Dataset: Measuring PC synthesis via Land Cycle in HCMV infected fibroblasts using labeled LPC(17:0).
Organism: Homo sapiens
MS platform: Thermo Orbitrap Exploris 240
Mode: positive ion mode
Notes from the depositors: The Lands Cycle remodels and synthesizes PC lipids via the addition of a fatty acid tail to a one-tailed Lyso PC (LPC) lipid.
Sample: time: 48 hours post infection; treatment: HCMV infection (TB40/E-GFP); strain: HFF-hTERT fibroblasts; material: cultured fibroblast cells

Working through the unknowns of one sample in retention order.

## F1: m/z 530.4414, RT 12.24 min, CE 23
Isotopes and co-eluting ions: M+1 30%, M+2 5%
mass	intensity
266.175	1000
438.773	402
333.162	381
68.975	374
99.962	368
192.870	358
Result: Best ion formula, uncertain: C30H60NO6+. A better scan would help confirm this. Much of the strong signal is not assigned to this ion.

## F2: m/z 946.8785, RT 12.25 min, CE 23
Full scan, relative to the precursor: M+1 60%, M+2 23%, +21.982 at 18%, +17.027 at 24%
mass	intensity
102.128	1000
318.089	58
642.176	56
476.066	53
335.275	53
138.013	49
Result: Best ion formula, uncertain: C60H116NO6+. Confidence 0.78.

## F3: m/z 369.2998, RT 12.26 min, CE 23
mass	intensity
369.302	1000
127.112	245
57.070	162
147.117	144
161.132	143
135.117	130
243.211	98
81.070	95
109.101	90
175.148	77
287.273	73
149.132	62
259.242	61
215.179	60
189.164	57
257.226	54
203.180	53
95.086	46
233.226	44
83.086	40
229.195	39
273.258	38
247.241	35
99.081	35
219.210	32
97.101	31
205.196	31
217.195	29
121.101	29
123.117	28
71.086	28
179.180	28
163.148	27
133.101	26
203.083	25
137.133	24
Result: Best ion formula, uncertain: C22H41O4+. The spectrum may be mixed.

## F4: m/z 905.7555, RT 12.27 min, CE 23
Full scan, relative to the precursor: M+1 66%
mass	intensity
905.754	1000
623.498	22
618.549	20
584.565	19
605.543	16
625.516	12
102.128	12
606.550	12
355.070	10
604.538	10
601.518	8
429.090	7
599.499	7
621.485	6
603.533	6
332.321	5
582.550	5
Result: Best ion formula, uncertain: C57H102NaO6+.

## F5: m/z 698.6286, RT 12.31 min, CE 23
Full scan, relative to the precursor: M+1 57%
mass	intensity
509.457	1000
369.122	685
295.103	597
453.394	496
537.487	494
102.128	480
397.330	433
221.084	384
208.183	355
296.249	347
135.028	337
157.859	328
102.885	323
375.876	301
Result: Best ion formula, uncertain: C42H84NO6+. Confidence 0.85.

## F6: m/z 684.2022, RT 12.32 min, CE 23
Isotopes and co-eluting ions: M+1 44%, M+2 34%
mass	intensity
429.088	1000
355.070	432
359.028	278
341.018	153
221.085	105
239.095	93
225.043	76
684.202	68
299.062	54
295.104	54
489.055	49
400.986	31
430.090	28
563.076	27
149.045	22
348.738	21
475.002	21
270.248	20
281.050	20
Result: Reads as siloxane background ion. Confidence 0.95.

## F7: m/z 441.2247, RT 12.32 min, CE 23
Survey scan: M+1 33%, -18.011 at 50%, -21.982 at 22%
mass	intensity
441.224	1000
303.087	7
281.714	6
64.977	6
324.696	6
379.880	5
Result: Best ion formula, uncertain: C24H34NaO6+.

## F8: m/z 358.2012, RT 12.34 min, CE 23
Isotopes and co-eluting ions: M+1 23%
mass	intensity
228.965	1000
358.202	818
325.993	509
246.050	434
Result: Best ion formula, uncertain: C21H28NO4+.

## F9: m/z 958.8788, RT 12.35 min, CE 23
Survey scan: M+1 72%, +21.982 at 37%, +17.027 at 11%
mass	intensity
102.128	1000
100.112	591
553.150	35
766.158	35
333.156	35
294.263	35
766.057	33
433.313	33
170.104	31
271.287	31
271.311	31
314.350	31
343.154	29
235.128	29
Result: Best ion formula, uncertain: C61H116NO6+. Class: Glycerolipids. Confidence 0.87.

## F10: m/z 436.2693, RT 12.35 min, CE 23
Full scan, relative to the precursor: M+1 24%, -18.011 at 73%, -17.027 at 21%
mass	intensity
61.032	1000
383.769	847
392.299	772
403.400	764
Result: Best ion formula, uncertain: C24H38NO6+. Much of the strong signal is not assigned to this ion.

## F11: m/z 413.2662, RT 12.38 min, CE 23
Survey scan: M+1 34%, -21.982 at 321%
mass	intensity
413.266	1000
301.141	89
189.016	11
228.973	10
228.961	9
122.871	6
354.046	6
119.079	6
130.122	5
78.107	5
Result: [M+Na]+ of C24H38O4; a weak lead is Dioctyl Phthalate, CCCCCCCCOC(=O)c1ccccc1C(=O)OCCCCCCCC or something close to it. Confidence 0.53.
Possible structures for C24H38O4 [M+Na]+ (probability): 0.53 Dioctyl Phthalate, CCCCCCCCOC(=O)c1ccccc1C(=O)OCCCCCCCC; 0.15 Diisooctyl phthalate, CC(C)CCCCCOC(=O)c1ccccc1C(=O)OCCCCCC(C)C; 0.32 not listed

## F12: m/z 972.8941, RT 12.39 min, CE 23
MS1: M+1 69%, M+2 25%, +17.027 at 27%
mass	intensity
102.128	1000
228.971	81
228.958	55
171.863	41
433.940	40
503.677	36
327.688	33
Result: The ion is C62H118NO6+. A better scan would help confirm this. Confidence 0.91.

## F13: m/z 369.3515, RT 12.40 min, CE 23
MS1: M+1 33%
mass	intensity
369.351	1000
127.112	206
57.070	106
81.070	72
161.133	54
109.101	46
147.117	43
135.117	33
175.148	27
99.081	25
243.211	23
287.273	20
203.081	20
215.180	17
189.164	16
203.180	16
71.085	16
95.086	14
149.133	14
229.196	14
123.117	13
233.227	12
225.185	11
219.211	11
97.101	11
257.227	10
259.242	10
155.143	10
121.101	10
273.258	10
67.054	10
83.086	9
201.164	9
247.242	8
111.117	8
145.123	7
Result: The ion is C27H45+. Confidence 1.00.

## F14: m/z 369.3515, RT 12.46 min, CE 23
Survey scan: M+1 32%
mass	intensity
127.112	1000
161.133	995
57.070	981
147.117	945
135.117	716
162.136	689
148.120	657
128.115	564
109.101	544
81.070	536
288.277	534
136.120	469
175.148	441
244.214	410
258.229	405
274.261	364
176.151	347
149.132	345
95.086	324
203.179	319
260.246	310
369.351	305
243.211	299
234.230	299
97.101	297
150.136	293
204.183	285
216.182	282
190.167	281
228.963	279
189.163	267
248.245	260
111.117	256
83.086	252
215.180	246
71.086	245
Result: The ion is C27H45+. A better scan would help confirm this. Confidence 0.98.
Possible structures (probability): 0.18 Cholesterol, CC(C)CCCC(C)C1CCC2C3CC=C4CC(O)CCC4(C)C3CCC12C as [M+H-H2O]+; 0.15 CCCCCCC(C)C1CCC2C3CC=C4CC(O)CCC4(C)C3CCC12C as [M+H-H2O]+; 0.08 5-beta-cholestan-3-beta,6-beta-diol, CC(C)CCCC(C)C1CCC2C3CC(O)C4CC(O)CCC4(C)C3CCC12C as [M+H-2H2O]+; 0.08 CC(CCC(C)(C)C)C1CCC2C3CC=C4CC(O)CCC4(C)C3CCC12C as [M+H-H2O]+; 0.05 CC(CCC(C)(C)C)C1CCC2C3CC(O)C4CC(O)CCC4(C)C3CCC12C as [M+H-2H2O]+; 0.46 not listed

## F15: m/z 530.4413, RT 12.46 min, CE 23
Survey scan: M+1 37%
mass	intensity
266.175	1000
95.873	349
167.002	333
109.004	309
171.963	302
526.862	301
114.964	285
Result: Best ion formula, uncertain: C30H60NO6+. A better scan would help confirm this. Much of the strong signal is not assigned to this ion.
